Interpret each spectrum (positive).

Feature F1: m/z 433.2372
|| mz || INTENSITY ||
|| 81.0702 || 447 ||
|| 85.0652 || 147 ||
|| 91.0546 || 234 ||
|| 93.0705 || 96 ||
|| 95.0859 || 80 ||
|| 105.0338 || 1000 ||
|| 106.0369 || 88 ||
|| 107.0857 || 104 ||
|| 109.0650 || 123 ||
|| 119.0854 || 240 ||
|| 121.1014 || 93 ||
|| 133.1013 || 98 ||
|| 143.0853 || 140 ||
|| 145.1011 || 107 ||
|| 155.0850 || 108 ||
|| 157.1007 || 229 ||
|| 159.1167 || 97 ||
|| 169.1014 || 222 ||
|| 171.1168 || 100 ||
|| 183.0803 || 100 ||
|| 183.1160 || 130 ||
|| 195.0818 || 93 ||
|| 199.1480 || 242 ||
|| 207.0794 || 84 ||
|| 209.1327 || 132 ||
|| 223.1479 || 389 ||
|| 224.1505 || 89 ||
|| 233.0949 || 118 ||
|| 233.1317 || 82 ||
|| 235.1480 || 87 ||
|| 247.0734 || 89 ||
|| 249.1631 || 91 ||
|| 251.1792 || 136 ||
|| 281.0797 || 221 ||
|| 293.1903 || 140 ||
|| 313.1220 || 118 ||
Small ions: 171.1168 C13H15+, 169.1014 C13H13+, 157.1007 C12H13+, 143.0853 C11H11+, 119.0854 C9H11+, 109.0650 C7H9O+, 107.0857 C8H11+, 95.0859 C7H11+, 93.0705 C7H9+, 91.0546 C7H7+, 85.0652 C5H9O+, 81.0702 C6H9+. Commonly read as 91.0546 (benzyl or tropylium), though other structures fit. Formula: undetermined. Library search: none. Elutes at 4.6 min.

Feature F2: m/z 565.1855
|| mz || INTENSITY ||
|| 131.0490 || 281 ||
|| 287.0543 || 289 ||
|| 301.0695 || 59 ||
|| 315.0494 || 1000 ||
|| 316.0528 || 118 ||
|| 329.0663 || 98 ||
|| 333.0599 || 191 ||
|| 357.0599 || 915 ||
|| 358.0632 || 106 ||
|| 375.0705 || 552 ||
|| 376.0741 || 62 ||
Formula: undetermined. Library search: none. Elutes at 4.6 min.

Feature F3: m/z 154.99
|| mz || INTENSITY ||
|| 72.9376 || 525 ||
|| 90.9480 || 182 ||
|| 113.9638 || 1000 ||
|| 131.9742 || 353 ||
Likely inorganic or metal-containing ion. (p = 0.80). Elutes at 4.6 min.

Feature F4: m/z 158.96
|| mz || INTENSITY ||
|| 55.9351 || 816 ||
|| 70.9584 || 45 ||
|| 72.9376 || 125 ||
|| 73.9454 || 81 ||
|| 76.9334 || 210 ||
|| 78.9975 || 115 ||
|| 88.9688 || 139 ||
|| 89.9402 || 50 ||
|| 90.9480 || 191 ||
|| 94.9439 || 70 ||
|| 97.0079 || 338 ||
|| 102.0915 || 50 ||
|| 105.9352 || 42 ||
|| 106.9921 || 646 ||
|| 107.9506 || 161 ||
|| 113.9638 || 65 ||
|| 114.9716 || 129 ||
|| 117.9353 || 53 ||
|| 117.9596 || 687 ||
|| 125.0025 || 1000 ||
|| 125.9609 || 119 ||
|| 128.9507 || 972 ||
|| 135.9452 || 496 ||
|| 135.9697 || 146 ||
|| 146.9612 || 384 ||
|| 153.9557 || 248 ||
Likely inorganic or metal-containing ion. (p = 0.80). Elutes at 4.6 min.

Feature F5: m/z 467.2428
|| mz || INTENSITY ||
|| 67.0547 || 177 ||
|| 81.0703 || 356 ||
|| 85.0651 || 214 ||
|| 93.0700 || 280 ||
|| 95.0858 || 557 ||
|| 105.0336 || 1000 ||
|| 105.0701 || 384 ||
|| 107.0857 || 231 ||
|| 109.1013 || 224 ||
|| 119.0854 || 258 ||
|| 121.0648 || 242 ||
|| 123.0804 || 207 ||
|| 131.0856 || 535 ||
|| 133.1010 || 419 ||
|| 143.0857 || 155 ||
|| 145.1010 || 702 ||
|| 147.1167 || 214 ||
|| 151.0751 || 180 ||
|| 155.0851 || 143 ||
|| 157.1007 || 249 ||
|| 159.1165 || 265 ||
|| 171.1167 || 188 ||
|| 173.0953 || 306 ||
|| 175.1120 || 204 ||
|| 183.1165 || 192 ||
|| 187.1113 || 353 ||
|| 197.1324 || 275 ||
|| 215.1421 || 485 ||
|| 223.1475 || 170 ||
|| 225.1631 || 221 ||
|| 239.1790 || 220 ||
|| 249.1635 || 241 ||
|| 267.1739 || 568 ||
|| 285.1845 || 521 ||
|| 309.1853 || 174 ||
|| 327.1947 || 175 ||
Small ions: 171.1167 C13H15+, 157.1007 C12H13+, 155.0851 C12H11+, 143.0857 C11H11+, 131.0856 C10H11+, 123.0804 C8H11O+, 121.0648 C8H9O+, 119.0854 C9H11+, 109.1013 C8H13+, 107.0857 C8H11+, 105.0701 C8H9+, 95.0858 C7H11+, 93.0700 C7H9+, 85.0651 C5H9O+, 81.0703 C6H9+, 67.0547 C5H7+. Formula: undetermined. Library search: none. Elutes at 4.7 min.

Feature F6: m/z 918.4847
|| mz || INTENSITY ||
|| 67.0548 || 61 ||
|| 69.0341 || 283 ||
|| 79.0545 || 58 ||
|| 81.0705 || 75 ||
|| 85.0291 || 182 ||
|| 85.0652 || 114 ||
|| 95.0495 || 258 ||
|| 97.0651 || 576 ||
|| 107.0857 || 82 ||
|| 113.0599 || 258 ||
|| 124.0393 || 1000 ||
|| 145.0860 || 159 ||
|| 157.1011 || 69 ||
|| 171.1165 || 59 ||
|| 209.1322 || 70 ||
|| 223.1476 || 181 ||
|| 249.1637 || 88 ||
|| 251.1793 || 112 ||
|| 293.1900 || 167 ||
Small ions: 171.1165 C13H15+, 157.1011 C12H13+, 124.0393 C6H6NO2+, 113.0599 C6H9O2+, 107.0857 C8H11+, 97.0651 C6H9O+, 95.0495 C6H7O+, 85.0652 C5H9O+, 85.0291 C4H5O2+, 81.0705 C6H9+, 79.0545 C6H7+, 69.0341 C4H5O+, 67.0548 C5H7+. Formula: undetermined. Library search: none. Elutes at 4.7 min.

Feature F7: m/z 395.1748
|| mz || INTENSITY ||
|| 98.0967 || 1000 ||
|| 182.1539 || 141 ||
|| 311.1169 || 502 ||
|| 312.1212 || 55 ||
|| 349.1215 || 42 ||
Small ions: 98.0967 C6H12N+. Formula: undetermined. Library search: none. Elutes at 4.7 min.

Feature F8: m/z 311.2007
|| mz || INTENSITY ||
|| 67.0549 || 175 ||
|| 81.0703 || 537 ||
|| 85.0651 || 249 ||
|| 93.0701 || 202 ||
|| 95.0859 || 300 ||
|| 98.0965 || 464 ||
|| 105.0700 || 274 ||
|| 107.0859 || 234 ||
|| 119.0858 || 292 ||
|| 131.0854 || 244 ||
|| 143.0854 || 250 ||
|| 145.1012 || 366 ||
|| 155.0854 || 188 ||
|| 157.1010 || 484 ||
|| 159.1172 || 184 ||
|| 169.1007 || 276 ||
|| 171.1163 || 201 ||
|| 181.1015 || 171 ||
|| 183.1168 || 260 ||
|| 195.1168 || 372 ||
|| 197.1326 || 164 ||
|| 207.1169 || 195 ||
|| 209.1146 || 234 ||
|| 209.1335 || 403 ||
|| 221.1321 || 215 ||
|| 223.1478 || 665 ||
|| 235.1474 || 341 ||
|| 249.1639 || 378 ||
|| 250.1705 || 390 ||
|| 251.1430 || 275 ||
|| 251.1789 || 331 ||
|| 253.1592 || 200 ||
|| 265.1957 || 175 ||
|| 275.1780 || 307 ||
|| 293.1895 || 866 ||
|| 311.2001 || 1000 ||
Small ions: 169.1007 C13H13+, 157.1010 C12H13+, 155.0854 C12H11+, 143.0854 C11H11+, 131.0854 C10H11+, 119.0858 C9H11+, 107.0859 C8H11+, 105.0700 C8H9+, 98.0965 C6H12N+, 95.0859 C7H11+, 93.0701 C7H9+, 85.0651 C5H9O+, 81.0703 C6H9+, 67.0549 C5H7+. Formula: undetermined. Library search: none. Elutes at 4.7 min.

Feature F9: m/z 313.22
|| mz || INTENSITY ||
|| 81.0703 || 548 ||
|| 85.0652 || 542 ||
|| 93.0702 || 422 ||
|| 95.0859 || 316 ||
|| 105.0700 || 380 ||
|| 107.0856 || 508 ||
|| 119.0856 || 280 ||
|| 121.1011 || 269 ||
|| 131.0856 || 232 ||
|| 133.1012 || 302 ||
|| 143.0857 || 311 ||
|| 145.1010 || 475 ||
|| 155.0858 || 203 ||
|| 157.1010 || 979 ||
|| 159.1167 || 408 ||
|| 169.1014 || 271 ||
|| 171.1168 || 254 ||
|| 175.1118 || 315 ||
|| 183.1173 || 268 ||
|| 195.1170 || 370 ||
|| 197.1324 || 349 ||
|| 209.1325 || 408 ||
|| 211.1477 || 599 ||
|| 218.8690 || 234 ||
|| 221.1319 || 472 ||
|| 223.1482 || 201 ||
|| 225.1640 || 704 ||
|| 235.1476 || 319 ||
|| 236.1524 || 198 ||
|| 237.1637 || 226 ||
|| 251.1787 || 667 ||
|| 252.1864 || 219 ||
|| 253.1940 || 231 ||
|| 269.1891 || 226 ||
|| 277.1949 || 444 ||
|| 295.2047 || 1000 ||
Small ions: 107.0856 C8H11+, 105.0700 C8H9+, 95.0859 C7H11+, 93.0702 C7H9+, 85.0652 C5H9O+, 81.0703 C6H9+. Formula: undetermined. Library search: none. Elutes at 4.7 min.

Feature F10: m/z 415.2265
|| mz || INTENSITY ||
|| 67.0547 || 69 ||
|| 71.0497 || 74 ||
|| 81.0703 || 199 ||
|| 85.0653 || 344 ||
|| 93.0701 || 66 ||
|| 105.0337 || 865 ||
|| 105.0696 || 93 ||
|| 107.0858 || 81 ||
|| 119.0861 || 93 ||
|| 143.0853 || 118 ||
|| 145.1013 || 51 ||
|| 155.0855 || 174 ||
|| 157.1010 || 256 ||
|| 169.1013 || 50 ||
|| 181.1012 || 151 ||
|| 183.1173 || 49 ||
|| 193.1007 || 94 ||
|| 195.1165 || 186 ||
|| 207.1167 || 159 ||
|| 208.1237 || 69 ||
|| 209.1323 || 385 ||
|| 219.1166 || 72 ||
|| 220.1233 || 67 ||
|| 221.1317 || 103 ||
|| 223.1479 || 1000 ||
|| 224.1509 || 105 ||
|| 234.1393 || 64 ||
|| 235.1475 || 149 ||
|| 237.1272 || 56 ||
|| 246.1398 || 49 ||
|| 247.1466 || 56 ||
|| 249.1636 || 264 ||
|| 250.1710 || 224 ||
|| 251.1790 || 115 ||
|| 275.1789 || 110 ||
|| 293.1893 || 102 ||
Small ions: 157.1010 C12H13+, 155.0855 C12H11+, 143.0853 C11H11+, 119.0861 C9H11+, 107.0858 C8H11+, 105.0696 C8H9+, 93.0701 C7H9+, 85.0653 C5H9O+, 81.0703 C6H9+, 71.0497 C4H7O+, 67.0547 C5H7+. Formula: undetermined. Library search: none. Elutes at 4.7 min.

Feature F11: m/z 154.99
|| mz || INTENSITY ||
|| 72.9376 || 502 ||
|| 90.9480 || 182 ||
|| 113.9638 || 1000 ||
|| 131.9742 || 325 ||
Likely inorganic or metal-containing ion. (p = 0.80). Elutes at 4.7 min.

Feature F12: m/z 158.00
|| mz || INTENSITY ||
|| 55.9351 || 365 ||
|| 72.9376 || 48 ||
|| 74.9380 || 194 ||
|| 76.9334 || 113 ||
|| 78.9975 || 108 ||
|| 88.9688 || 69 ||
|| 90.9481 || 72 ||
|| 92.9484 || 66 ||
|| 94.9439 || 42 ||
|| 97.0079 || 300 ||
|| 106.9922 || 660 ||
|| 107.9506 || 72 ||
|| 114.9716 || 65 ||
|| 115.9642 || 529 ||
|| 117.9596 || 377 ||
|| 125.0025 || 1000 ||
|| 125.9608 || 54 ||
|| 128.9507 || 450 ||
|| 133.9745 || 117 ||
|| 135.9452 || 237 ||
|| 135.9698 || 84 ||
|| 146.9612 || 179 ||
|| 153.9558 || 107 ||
Likely inorganic or metal-containing ion. (p = 0.80). Elutes at 4.7 min.

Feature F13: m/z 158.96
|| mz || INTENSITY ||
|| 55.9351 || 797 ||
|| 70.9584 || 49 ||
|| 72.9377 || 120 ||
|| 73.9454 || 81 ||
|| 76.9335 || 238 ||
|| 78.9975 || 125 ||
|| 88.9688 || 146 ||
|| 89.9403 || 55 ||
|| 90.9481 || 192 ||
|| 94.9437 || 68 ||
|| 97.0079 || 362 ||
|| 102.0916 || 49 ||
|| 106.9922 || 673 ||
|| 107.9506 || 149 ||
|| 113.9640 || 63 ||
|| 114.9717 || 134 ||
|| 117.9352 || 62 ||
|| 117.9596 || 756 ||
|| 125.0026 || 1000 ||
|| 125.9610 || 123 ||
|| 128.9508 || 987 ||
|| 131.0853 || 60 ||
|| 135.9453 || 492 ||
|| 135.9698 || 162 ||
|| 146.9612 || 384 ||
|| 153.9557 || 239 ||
Likely calcium adduct ion: CaC4H2NO2Na+. (p = 0.69). Elutes at 4.7 min.

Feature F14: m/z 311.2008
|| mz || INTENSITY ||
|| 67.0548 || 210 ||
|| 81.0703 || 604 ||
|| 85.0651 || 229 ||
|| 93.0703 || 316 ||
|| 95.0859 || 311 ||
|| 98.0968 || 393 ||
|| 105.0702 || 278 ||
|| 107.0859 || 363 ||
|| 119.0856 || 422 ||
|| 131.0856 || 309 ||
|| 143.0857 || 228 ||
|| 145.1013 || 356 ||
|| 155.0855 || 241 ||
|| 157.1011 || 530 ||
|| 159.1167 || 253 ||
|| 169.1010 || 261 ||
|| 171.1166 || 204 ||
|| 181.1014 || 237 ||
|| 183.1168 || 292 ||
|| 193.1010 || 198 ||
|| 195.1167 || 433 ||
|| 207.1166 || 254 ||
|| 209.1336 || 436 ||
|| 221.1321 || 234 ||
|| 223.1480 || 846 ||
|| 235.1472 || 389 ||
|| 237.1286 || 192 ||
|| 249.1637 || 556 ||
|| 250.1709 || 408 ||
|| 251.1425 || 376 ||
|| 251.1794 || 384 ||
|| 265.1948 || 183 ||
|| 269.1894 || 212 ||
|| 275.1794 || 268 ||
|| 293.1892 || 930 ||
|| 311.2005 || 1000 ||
Small ions: 171.1166 C13H15+, 169.1010 C13H13+, 157.1011 C12H13+, 155.0855 C12H11+, 143.0857 C11H11+, 131.0856 C10H11+, 119.0856 C9H11+, 107.0859 C8H11+, 105.0702 C8H9+, 98.0968 C6H12N+, 95.0859 C7H11+, 93.0703 C7H9+, 85.0651 C5H9O+, 81.0703 C6H9+, 67.0548 C5H7+. Formula: undetermined. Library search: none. Elutes at 4.7 min.

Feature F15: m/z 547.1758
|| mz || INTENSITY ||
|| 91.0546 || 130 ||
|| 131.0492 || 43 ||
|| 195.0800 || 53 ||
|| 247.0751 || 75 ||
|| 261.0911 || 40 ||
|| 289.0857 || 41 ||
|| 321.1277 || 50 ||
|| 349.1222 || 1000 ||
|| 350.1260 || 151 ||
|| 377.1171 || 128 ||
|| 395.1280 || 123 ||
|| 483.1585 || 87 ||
Small ions: 91.0546 C7H7+. Formula: undetermined. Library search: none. Elutes at 4.7 min.

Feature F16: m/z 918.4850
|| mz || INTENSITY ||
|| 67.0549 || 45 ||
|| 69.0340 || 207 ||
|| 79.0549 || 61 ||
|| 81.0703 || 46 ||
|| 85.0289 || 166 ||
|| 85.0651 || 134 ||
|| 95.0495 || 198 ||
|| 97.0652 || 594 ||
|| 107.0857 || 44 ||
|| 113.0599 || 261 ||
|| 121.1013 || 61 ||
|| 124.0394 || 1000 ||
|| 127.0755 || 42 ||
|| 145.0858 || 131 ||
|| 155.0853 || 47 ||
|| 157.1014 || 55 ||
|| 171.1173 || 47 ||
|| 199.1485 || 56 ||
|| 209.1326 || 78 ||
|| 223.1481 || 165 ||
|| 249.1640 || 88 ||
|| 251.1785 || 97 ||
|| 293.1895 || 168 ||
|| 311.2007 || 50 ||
Small ions: 157.1014 C12H13+, 124.0394 C6H6NO2+, 113.0599 C6H9O2+, 97.0652 C6H9O+, 95.0495 C6H7O+, 85.0651 C5H9O+, 85.0289 C4H5O2+, 79.0549 C6H7+, 69.0340 C4H5O+. Formula: undetermined. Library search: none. Elutes at 4.7 min.

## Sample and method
Organism or sample type: Euphorbiaceae
Instrument: Q-Exactive Plus
Preparation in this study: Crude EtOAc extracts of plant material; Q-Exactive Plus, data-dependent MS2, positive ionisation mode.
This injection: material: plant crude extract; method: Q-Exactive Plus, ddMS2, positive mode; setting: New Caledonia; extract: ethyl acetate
Study: New Caledonian Euphorbiaceae part1
